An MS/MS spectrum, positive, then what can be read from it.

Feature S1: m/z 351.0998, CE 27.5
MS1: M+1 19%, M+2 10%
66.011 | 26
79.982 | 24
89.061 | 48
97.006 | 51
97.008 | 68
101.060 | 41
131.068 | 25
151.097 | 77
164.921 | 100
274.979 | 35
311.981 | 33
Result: The ion is C19H20KO4+. This ion alone may not settle the call. RT = 14.8 min

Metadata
Organism: Homo sapiens
Acquired on: Thermo Q Exactive Orbitrap
Study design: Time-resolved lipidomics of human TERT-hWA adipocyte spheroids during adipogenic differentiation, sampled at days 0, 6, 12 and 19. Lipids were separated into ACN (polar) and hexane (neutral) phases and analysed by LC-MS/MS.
Extract: ACN phase
Method: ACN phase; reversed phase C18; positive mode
Strain: TERT-hWA
Time: day 19
Treatment: adipogenic differentiation cocktail
Material: Adipocyte spheroids
Study: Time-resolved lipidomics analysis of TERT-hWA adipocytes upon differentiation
